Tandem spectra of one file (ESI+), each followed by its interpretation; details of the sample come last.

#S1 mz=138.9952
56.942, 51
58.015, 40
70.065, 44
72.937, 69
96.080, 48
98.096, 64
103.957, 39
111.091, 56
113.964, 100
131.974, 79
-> Likely inorganic or metal-containing ion. Elutes at 592 s.

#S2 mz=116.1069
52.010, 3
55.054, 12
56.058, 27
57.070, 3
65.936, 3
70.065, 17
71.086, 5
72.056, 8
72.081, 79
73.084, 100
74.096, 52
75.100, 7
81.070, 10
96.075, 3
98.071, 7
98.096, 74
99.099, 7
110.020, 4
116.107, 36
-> The ion is C6H14NO+. Likely class: Organooxygen compounds. Elutes at 593 s.
Peak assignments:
- m/z 55.054 C4H7+
- m/z 70.065 C4H8N+
- m/z 71.086 C5H11+
- m/z 72.081 C4H10N+
- m/z 74.096 C4H12N+
- m/z 81.070 C6H9+
- m/z 98.096 C6H12N+
- m/z 116.107 precursor

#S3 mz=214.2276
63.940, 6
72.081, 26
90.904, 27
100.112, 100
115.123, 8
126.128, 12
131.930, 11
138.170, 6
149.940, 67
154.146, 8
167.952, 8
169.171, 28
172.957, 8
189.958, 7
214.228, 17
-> Ion formula probably C12H28N3+. Elutes at 576 s.
Peak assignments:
- m/z 72.081 C4H10N+
- m/z 100.112 C6H14N+
- m/z 115.123 C6H15N2+
- m/z 126.128 C8H16N+
- m/z 169.171 C10H21N2+
- m/z 214.228 precursor

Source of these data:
Species: Mus musculus
Acquired on: Q Exactive
Study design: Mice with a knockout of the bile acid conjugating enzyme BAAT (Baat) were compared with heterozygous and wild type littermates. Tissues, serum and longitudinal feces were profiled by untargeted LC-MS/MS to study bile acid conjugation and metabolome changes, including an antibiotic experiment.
Sample metadata: material: cecum; genotype: Baat knockout; extract: 70% methanol
Study: BAAT knockout mouse metabolome
Repository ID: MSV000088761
